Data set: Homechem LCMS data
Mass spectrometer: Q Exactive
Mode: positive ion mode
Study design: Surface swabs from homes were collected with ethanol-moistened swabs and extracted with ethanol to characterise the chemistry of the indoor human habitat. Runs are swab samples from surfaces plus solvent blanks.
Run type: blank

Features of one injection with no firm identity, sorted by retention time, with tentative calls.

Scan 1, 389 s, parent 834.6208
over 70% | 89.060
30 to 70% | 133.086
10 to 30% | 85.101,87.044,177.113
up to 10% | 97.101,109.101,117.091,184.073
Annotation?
Tentatively CCCCCCCCCCCCCOCCOCCOCCOCCOCCOCCOCCOCCOCCOCCOCCOCCOCCOCCO or a related isomer (C41H84O15, [M+NH4]+). (p = 0.51).
Chance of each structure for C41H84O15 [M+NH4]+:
37% CCCCCCCCCCCCCOCCOCCOCCOCCOCCOCCOCCOCCOCCOCCOCCOCCOCCOCCO
5% CC(C)CCCCCCCCCCOCCOCCOCCOCCOCCOCCOCCOCCOCCOCCOCCOCCOCCOCCO
58% something else
Peak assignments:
177.113: C8H17O4+
117.091: C6H13O2+
109.101: C8H13+
97.101: C7H13+
89.060: C4H9O2+
87.044: C4H7O2+
85.101: C6H13+

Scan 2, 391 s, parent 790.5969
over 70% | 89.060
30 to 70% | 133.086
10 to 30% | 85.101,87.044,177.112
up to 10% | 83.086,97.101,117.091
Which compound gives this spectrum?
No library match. Formula: undetermined. Fragments with one fitting formula: 117.091 C6H13O2+, 89.060 C4H9O2+, 87.044 C4H7O2+, 85.101 C6H13+.

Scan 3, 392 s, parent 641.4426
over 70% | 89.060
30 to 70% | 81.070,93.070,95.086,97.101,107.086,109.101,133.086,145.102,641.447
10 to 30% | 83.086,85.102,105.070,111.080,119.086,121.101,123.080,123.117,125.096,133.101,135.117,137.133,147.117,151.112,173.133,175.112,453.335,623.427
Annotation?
Best ion formula, uncertain: C39H61O7+. Another ion of the same compound would help confirm this. (p = 0.89).
Peak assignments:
641.447: C39H61O7+ (precursor)
453.335: C30H45O3+ (loss of C9H16O4)
175.112: C12H15O+
173.133: C13H17+
151.112: C10H15O+
137.133: C10H17+
135.117: C10H15+
123.117: C9H15+
119.086: C9H11+
111.080: C7H11O+
109.101: C8H13+
107.086: C8H11+
105.070: C8H9+
97.101: C7H13+
95.086: C7H11+
93.070: C7H9+
85.102: C6H13+
83.086: C6H11+
81.070: C6H9+

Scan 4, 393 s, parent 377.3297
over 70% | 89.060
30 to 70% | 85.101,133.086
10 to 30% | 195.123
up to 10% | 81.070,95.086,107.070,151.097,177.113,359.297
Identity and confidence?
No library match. Formula: undetermined. Fragments with one fitting formula: 107.070 C4H11O3+, 89.060 C4H9O2+, 85.101 C6H13+.

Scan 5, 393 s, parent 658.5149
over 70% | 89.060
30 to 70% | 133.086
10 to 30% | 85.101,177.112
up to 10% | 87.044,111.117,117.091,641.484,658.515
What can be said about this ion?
Tentatively C13-Alcohol-10-ethoxylate, CCCCCCCCCCCCCOCCOCCOCCOCCOCCOCCOCCOCCOCCOCCO or a related isomer (C33H68O11, [M+NH4]+). (p = 0.52).
Chance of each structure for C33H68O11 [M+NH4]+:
41% C13-Alcohol-10-ethoxylate, CCCCCCCCCCCCCOCCOCCOCCOCCOCCOCCOCCOCCOCCOCCO
5% CC(C)CCCCCCCCCCOCCOCCOCCOCCOCCOCCOCCOCCOCCOCCO
54% something else
Peak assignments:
658.515: C33H72NO11+ (precursor)
641.484: C33H69O11+ (loss of NH3)
177.112: C8H17O4+
117.091: C6H13O2+
111.117: C8H15+
89.060: C4H9O2+
87.044: C4H7O2+
85.101: C6H13+

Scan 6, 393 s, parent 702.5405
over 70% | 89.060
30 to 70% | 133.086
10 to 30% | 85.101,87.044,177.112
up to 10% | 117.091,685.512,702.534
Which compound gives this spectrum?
C35H76NO12+; most likely C35H72O12 as [M+NH4]+. No structure assigned. Class: Organooxygen compounds. (p = 0.80).
Chance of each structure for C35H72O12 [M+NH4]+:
47% CCCCCCCCCCCCCOCCOCCOCCOCCOCCOCCOCCOCCOCCOCCOCCO
4% CC(C)CCCCCCCCCCOCCOCCOCCOCCOCCOCCOCCOCCOCCOCCOCCO
49% something else
Peak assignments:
702.534: C35H76NO12+ (precursor)
685.512: C35H73O12+ (loss of NH3)
177.112: C8H17O4+
117.091: C6H13O2+
89.060: C4H9O2+
87.044: C4H7O2+
85.101: C6H13+

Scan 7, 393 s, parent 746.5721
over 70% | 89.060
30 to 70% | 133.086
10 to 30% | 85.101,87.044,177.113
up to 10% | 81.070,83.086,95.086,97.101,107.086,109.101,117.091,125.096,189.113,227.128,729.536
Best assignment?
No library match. Formula: undetermined. Fragments with one fitting formula: 117.091 C6H13O2+, 109.101 C8H13+, 97.101 C7H13+, 95.086 C7H11+, 89.060 C4H9O2+, 87.044 C4H7O2+, 85.101 C6H13+, 83.086 C6H11+.

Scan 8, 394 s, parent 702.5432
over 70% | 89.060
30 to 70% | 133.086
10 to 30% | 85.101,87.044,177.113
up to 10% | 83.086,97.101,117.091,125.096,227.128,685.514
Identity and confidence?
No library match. Formula: undetermined. Fragments with one fitting formula: 97.101 C7H13+, 89.060 C4H9O2+, 87.044 C4H7O2+, 85.101 C6H13+, 83.086 C6H11+.
